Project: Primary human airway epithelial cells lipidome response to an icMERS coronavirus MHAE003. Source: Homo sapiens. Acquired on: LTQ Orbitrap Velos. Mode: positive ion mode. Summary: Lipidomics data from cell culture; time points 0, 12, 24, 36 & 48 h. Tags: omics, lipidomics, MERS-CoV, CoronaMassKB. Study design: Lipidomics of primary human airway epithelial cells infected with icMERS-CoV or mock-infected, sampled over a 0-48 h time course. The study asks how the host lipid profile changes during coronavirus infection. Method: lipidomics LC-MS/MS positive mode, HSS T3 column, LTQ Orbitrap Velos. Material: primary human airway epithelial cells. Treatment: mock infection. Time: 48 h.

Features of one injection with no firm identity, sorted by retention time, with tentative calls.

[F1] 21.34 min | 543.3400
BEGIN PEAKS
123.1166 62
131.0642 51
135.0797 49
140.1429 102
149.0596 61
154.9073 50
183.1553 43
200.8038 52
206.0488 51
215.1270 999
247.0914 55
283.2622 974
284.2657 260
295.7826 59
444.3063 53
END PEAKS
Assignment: Low-mass fragments fit 140.1429 C9H18N+, 123.1166 C9H15+. No formula scored well. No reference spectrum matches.

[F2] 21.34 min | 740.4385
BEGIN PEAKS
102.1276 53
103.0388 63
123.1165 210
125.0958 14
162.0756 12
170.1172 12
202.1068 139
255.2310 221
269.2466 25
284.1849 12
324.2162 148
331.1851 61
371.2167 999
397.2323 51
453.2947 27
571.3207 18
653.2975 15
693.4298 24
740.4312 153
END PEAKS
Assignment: Low-mass fragments fit 123.1165 C9H15+, 103.0388 C4H7O3+, 102.1276 C6H16N+. No formula scored well. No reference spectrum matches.

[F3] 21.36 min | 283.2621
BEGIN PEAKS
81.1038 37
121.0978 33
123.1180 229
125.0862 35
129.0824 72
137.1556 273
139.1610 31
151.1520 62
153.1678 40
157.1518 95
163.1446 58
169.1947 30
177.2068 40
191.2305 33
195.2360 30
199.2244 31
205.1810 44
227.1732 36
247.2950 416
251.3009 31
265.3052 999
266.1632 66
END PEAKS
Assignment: Tentative composition C18H35O2+. Some main peaks are unassigned, so the spectrum may be mixed.

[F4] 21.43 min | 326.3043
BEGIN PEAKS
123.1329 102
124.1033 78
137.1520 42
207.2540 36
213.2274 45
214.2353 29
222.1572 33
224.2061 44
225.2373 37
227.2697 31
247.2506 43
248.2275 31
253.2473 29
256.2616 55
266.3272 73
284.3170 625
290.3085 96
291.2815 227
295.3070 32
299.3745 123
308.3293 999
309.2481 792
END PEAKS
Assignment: Tentative composition C20H40NO2+. Some main peaks are unassigned, so the spectrum may be mixed.

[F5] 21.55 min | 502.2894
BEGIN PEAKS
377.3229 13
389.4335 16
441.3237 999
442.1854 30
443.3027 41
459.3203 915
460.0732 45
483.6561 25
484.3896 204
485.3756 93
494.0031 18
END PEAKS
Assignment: The ion is C23H46NNaO7P+. A better scan would help confirm this. Some main peaks are unassigned, so the spectrum may be mixed.

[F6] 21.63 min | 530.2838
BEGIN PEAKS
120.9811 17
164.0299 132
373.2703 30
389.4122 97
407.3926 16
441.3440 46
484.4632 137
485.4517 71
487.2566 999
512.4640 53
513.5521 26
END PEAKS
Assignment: The ion is C24H46NNaO8P+. A better scan would help confirm this. Some main peaks are unassigned, so the spectrum may be mixed.

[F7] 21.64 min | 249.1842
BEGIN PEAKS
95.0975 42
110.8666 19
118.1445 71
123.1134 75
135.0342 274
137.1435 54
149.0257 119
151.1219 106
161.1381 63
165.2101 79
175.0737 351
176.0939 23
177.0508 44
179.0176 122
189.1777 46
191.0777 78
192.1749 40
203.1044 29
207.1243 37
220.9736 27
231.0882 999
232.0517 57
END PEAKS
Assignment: The ion is C16H25O2+. A better scan would help confirm this. Some main peaks are unassigned, so the spectrum may be mixed.

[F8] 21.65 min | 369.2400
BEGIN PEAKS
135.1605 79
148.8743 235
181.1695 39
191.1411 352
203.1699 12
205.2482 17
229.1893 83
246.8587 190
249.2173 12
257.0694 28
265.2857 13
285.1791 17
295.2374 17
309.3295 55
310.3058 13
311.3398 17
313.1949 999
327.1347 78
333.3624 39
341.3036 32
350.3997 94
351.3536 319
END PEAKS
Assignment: The ion is C24H33O3+. A better scan would help confirm this.

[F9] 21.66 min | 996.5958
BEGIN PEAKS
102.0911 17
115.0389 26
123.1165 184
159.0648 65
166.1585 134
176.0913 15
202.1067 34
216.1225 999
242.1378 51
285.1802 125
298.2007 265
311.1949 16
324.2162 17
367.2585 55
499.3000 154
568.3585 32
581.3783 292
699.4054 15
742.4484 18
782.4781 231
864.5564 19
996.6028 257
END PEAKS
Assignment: Low-mass fragments fit 166.1585 C11H20N+, 123.1165 C9H15+. No formula scored well. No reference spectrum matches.

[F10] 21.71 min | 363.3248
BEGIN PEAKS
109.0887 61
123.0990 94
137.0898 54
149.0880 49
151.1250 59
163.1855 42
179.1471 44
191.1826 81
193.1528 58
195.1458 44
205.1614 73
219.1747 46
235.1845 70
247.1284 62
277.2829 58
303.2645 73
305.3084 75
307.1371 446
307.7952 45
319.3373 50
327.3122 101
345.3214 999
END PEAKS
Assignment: Tentative composition C24H43O2+. Some main peaks are unassigned, so the spectrum may be mixed.

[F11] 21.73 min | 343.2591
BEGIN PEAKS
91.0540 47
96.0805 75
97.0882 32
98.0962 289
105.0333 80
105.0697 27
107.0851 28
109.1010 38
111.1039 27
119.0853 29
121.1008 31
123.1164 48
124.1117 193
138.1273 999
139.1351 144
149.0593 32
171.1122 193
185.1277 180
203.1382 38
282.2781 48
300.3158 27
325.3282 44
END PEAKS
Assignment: Tentative composition C21H36NaO2+. Another ion of the same compound would help confirm this. Some main peaks are unassigned, so the spectrum may be mixed.

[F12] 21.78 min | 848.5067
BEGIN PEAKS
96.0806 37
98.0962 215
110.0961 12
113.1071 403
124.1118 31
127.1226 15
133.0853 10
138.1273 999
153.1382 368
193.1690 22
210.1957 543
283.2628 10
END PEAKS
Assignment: Low-mass fragments fit 153.1382 C9H17N2+, 138.1273 C9H16N+, 113.1071 C6H13N2+, 98.0962 C6H12N+. No formula scored well. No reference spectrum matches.

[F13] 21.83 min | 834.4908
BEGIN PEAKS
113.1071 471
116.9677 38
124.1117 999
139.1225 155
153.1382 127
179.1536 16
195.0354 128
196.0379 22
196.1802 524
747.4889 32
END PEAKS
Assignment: Low-mass fragments fit 153.1382 C9H17N2+, 139.1225 C8H15N2+, 124.1117 C8H14N+, 113.1071 C6H13N2+. No formula scored well. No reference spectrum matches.

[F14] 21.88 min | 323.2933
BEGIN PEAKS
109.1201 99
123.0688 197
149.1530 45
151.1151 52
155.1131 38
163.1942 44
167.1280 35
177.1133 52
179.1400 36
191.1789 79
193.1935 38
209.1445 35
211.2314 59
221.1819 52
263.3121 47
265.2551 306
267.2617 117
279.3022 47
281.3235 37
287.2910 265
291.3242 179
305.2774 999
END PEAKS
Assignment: Tentative composition C21H39O2+. Some main peaks are unassigned, so the spectrum may be mixed.

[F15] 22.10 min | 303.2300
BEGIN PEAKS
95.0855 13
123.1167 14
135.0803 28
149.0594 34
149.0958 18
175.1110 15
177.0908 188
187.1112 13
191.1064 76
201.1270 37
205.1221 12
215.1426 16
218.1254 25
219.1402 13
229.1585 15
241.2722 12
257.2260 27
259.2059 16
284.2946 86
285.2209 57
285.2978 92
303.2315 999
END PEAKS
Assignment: Tentative composition C20H31O2+. (p = 0.80).
Fragment ions: 95.0855 C7H11+; 123.1167 C9H15+; 135.0803 C9H11O+; 149.0594 C9H9O2+; 149.0958 C10H13O+; 175.1110 C12H15O+; 177.0908 C11H13O2+; 187.1112 C13H15O+; 191.1064 C12H15O2+; 201.1270 C14H17O+; 205.1221 C13H17O2+ loss of C7H14; 215.1426 C15H19O+ loss of C5H12O; 229.1585 C16H21O+ loss of C4H10O; 257.2260 C19H29+ loss of CH2O2; 259.2059 C18H27O+ loss of C2H4O; 285.2209 C20H29O+ loss of H2O; 303.2315 C20H31O2+ (precursor)

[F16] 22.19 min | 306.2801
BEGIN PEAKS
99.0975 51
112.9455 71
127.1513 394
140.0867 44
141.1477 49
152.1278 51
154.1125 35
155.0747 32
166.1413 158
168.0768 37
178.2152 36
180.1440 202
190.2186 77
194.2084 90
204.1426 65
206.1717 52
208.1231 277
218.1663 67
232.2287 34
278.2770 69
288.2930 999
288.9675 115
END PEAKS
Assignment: The ion is C20H36NO+. A better scan would help confirm this. Some main peaks are unassigned, so the spectrum may be mixed.

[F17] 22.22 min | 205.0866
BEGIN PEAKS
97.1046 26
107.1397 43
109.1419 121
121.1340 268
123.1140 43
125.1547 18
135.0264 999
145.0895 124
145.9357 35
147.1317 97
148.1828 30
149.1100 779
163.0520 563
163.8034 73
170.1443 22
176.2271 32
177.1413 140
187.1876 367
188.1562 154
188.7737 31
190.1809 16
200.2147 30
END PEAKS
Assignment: The ion is C12H13O3+. A better scan would help confirm this. Some main peaks are unassigned, so the spectrum may be mixed.

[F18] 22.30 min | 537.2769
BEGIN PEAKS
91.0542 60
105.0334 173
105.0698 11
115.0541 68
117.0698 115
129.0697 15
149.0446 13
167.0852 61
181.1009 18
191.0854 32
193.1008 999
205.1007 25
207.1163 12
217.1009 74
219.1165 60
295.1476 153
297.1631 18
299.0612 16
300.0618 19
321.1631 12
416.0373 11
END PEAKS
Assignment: Low-mass fragments fit 117.0698 C9H9+, 115.0541 C9H7+, 91.0542 C7H7+. No formula scored well. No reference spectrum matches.

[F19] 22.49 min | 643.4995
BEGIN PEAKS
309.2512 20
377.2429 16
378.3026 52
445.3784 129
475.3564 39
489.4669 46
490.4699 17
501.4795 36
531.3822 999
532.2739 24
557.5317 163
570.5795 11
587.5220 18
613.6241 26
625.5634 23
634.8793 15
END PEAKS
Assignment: Likely inorganic or metal-containing ion. A better scan would help confirm this. (p = 0.70)

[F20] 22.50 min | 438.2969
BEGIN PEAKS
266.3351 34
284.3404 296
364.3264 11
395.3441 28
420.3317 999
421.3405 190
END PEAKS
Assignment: The ion is C21H45NO6P+. A better scan would help confirm this. Some main peaks are unassigned, so the spectrum may be mixed.

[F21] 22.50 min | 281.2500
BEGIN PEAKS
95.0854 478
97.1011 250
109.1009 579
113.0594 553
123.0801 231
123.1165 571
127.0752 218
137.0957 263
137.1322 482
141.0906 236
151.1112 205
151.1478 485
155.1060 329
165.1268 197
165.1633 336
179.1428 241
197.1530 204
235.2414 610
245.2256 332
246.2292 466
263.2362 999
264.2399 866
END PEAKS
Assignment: No formula scored well. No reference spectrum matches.

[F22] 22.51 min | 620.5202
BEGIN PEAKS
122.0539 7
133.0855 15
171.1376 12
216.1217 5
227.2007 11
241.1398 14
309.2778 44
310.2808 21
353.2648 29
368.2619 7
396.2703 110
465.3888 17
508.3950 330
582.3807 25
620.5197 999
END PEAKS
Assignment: Likely inorganic or metal-containing ion. A better scan would help confirm this. (p = 0.71)
